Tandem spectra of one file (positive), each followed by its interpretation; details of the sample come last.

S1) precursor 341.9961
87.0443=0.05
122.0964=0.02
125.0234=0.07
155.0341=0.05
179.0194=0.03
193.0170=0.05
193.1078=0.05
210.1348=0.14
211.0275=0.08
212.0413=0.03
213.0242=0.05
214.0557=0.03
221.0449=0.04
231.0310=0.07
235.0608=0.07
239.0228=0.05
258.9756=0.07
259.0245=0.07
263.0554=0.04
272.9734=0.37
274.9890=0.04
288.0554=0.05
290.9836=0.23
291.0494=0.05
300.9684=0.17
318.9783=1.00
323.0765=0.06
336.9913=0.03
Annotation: Fragments with one fitting formula: 125.0234 C6H5O3+, 87.0443 C4H7O2+. No formula scored well. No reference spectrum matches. Elutes at 0.6 min.

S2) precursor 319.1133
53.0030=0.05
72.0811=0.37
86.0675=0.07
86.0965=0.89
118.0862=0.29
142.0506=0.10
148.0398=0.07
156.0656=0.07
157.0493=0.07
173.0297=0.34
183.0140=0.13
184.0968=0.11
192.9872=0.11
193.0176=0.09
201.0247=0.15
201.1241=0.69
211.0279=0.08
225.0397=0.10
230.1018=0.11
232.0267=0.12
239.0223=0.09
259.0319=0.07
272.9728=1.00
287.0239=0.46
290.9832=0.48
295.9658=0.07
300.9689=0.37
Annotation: Fragments with one fitting formula: 156.0656 C7H10NO3+, 142.0506 C6H8NO3+, 118.0862 C5H12NO2+, 86.0965 C5H12N+, 72.0811 C4H10N+. No formula scored well. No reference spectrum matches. Elutes at 0.6 min.

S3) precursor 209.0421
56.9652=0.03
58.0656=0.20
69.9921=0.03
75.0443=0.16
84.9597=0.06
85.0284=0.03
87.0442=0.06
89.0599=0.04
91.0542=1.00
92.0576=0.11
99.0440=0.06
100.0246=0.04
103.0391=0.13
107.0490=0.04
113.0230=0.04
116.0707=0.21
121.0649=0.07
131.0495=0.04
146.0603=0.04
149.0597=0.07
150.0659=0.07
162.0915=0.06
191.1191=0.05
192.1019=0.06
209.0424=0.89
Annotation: Ion formula probably C8H10NaO5+. Another ion of the same compound would help confirm this. (p = 0.88). Elutes at 0.6 min.
Peak assignments: 75.0443 = C3H7O2+ (loss of C5H3NaO3) | 87.0442 = C4H7O2+ (loss of C4H3NaO3) | 89.0599 = C4H9O2+ (loss of C4HNaO3) | 91.0542 = C7H7+ (loss of CH3NaO5) | 99.0440 = C5H7O2+ (loss of C3H3NaO3) | 103.0391 = C4H7O3+ (loss of C4H3NaO2) | 107.0490 = C7H7O+ (loss of CH3NaO4) | 209.0424 = C8H10NaO5+ (precursor)

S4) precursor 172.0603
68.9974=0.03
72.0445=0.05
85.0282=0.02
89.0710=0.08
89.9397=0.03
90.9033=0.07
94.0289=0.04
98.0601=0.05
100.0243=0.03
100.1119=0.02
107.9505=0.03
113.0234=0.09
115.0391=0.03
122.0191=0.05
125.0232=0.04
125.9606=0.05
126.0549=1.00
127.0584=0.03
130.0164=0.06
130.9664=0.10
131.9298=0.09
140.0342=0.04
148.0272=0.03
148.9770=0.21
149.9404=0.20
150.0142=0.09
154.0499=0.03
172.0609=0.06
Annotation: Likely formula C7H9NO4 ([M+H]+, ion C7H10NO4+). (p = 0.84). Elutes at 0.6 min.
Peak assignments: 72.0445 = C3H6NO+ (loss of C4H4O3) | 98.0601 = C5H8NO+ (loss of C2H2O3) | 113.0234 = C5H5O3+ (loss of C2H5NO) | 126.0549 = C6H8NO2+ (loss of CH2O2) | 172.0609 = C7H10NO4+ (precursor)

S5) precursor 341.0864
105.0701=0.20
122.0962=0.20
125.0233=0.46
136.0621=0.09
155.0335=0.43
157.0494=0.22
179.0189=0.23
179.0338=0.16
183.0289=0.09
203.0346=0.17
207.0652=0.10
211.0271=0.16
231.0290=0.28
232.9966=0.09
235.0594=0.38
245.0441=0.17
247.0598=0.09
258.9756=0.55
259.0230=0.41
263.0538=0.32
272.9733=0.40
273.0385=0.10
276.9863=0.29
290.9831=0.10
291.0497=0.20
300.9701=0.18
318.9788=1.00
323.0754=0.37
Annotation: Likely formula C15H16O9 ([M+H]+, ion C15H17O9+). (p = 0.90). Elutes at 0.7 min.
Peak assignments: 105.0701 = C8H9+ | 125.0233 = C6H5O3+ | 155.0335 = C7H7O4+ (loss of C8H10O5) | 157.0494 = C7H9O4+ (loss of C8H8O5) | 179.0189 = C5H7O7+ (loss of C10H10O2) | 179.0338 = C9H7O4+ (loss of C6H10O5) | 183.0289 = C8H7O5+ (loss of C7H10O4) | 203.0346 = C11H7O4+ (loss of C4H10O5) | 207.0652 = C11H11O4+ (loss of C4H6O5) | 231.0290 = C12H7O5+ (loss of C3H10O4) | 235.0594 = C12H11O5+ (loss of C3H6O4) | 245.0441 = C13H9O5+ (loss of C2H8O4) | 247.0598 = C13H11O5+ (loss of C2H6O4) | 259.0230 = C13H7O6+ (loss of C2H10O3) | 263.0538 = C13H11O6+ (loss of C2H6O3) | 273.0385 = C14H9O6+ (loss of CH8O3) | 291.0497 = C14H11O7+ (loss of CH6O2) | 323.0754 = C15H15O8+ (loss of H2O)

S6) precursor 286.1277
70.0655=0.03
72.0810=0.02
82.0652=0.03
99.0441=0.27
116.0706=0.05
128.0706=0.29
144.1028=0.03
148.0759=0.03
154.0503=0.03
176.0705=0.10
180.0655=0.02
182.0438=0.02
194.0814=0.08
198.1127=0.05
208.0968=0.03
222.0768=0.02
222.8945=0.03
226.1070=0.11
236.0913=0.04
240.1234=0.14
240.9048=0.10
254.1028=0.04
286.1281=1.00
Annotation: Likely formula C13H19NO6 ([M+H]+, ion C13H20NO6+). (p = 0.78). Elutes at 0.7 min.
Peak assignments: 70.0655 = C4H8N+ | 72.0810 = C4H10N+ | 82.0652 = C5H8N+ | 99.0441 = C5H7O2+ (loss of C8H13NO4) | 116.0706 = C5H10NO2+ (loss of C8H10O4) | 128.0706 = C6H10NO2+ (loss of C7H10O4) | 144.1028 = C7H14NO2+ (loss of C6H6O4) | 148.0759 = C9H10NO+ (loss of C4H10O5) | 154.0503 = C7H8NO3+ (loss of C6H12O3) | 176.0705 = C10H10NO2+ (loss of C3H10O4) | 180.0655 = C9H10NO3+ (loss of C4H10O3) | 182.0438 = C8H8NO4+ (loss of C5H12O2) | 194.0814 = C10H12NO3+ (loss of C3H8O3) | 198.1127 = C10H16NO3+ (loss of C3H4O3) | 208.0968 = C11H14NO3+ (loss of C2H6O3) | 222.0768 = C11H12NO4+ (loss of C2H8O2) | 226.1070 = C11H16NO4+ (loss of C2H4O2) | 236.0913 = C12H14NO4+ (loss of CH6O2) | 240.1234 = C12H18NO4+ (loss of CH2O2) | 254.1028 = C12H16NO5+ (loss of CH4O) | 286.1281 = C13H20NO6+ (precursor)

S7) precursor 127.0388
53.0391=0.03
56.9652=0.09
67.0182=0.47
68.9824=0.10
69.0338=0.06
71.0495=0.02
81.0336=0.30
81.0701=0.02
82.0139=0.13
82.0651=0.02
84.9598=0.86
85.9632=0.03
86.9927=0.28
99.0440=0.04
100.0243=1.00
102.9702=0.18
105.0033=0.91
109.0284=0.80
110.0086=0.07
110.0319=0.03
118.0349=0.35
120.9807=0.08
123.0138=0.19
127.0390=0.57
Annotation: Ion formula probably C6H7O3+. Much of the strong signal is not assigned to this ion. Elutes at 0.8 min.

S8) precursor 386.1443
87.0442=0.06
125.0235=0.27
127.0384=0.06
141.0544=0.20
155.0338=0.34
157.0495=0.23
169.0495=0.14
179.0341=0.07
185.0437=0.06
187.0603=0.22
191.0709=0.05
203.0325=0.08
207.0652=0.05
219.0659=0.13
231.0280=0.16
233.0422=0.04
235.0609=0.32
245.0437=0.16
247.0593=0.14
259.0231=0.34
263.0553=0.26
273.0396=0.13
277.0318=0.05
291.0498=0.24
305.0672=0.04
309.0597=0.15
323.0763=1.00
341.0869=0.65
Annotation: Mass differences fit C2H7N to 341.0869. Fragments with one fitting formula: 125.0235 C6H5O3+, 87.0442 C4H7O2+. No formula scored well. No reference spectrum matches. Elutes at 0.8 min.

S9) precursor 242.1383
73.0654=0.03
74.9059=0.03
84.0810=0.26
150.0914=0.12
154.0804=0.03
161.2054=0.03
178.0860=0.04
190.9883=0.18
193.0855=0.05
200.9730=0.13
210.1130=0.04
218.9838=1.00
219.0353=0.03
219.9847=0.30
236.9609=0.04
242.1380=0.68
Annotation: Ion formula probably C12H20NO4+. Another ion of the same compound would help confirm this. Much of the strong signal is not assigned to this ion. Elutes at 0.8 min.

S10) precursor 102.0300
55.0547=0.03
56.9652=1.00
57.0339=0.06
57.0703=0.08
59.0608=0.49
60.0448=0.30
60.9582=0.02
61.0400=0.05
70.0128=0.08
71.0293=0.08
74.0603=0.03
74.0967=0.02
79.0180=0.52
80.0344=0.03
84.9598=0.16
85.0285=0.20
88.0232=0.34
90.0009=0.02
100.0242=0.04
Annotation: Fragments with one fitting formula: 85.0285 C4H5O2+, 57.0339 C3H5O+. No formula scored well. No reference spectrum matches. Elutes at 0.9 min.

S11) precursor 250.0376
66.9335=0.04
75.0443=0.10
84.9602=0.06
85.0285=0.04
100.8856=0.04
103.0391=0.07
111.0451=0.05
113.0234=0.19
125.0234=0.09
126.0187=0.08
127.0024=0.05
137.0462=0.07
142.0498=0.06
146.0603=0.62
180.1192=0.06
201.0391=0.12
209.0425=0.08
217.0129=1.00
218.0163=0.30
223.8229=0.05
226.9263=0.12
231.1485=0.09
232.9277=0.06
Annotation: Fragments with one fitting formula: 142.0498 C6H8NO3+, 127.0024 C5H3O4+, 126.0187 C5H4NO3+, 125.0234 C6H5O3+, 113.0234 C5H5O3+, 103.0391 C4H7O3+, 75.0443 C3H7O2+. No formula scored well. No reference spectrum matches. Elutes at 0.9 min.

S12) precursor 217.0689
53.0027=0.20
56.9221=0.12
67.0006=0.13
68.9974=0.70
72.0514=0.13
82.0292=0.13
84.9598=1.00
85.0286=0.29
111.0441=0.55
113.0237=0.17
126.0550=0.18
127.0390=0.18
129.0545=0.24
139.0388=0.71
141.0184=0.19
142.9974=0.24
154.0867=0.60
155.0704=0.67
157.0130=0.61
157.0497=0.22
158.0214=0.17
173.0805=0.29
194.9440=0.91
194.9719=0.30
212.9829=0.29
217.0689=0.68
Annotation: Mass differences fit CO2 to 173.0805. Fragments with one fitting formula: 155.0704 C8H11O3+, 142.9974 C5H3O5+, 127.0390 C6H7O3+, 126.0550 C6H8NO2+, 111.0441 C6H7O2+, 85.0286 C4H5O2+, 82.0292 C4H4NO+. No formula scored well. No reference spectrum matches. Elutes at 0.9 min.

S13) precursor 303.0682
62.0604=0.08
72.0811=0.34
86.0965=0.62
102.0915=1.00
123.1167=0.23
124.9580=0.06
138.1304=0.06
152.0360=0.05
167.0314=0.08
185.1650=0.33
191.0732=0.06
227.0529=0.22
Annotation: Fragments with one fitting formula: 102.0915 C5H12NO+, 86.0965 C5H12N+, 72.0811 C4H10N+, 62.0604 C2H8NO+. No formula scored well. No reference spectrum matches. Elutes at 0.9 min.

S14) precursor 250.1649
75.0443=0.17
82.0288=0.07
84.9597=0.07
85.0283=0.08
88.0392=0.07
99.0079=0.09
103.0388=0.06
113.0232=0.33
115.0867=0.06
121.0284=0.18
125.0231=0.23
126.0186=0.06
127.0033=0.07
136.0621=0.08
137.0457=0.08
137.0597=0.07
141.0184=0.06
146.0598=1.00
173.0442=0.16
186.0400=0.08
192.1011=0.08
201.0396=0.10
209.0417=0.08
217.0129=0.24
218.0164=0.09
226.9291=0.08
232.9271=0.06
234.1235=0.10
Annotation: Ion formula probably C11H24NO5+. A better scan would help confirm this. Much of the strong signal is not assigned to this ion. Elutes at 0.9 min.

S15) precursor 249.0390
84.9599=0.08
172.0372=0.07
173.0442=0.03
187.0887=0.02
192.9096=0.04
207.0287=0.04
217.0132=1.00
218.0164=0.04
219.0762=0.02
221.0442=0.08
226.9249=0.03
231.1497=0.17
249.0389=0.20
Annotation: Ion formula probably C12H9O6+. (p = 0.54). Elutes at 0.9 min.
Peak assignments: 221.0442 = C11H9O5+ (loss of CO) | 249.0389 = C12H9O6+ (precursor)

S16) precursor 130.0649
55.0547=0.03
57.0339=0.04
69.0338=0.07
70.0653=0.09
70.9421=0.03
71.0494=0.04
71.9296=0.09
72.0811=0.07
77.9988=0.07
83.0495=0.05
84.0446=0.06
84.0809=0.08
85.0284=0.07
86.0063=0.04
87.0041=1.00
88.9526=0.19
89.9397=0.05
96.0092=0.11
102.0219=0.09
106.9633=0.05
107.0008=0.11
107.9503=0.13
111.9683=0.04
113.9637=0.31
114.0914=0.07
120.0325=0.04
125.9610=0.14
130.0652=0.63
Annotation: Ion formula probably C9H8N+. Possibly formed in the source. Much of the strong signal is not assigned to this ion. Elutes at 1.0 min.

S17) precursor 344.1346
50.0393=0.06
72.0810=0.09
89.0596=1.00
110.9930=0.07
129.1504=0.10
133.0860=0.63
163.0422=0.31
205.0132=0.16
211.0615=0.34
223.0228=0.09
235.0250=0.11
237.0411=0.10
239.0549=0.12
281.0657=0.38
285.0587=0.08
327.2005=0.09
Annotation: Fragments with one fitting formula: 133.0860 C6H13O3+, 89.0596 C4H9O2+, 72.0810 C4H10N+. No formula scored well. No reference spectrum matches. Elutes at 1.0 min.

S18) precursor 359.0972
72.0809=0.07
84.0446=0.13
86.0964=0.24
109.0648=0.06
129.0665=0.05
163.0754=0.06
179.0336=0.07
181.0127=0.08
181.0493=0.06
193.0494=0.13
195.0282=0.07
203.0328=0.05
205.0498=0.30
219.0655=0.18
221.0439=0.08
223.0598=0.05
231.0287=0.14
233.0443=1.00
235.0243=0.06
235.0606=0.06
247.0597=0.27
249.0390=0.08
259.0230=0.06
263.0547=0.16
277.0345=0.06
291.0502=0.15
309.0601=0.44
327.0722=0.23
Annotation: Mass differences fit CH4O to 327.0722. Fragments with one fitting formula: 109.0648 C7H9O+, 86.0964 C5H12N+, 84.0446 C4H6NO+, 72.0809 C4H10N+. No formula scored well. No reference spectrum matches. Elutes at 1.1 min.

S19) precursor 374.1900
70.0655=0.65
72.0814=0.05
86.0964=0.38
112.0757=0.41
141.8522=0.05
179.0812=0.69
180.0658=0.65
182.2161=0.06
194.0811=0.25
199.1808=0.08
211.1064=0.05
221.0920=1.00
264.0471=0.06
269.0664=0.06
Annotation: Fragments with one fitting formula: 112.0757 C6H10NO+, 86.0964 C5H12N+, 72.0814 C4H10N+, 70.0655 C4H8N+. No formula scored well. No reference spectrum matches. Elutes at 1.1 min.

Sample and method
Source given for the study: environmental samples
MS platform: Q Exactive
Study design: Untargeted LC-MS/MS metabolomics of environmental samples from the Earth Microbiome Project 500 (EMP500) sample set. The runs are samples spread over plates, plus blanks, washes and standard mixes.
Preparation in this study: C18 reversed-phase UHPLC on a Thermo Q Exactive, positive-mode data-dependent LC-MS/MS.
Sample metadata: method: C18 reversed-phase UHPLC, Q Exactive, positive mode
Dataset: EMP 500 Metabolomics
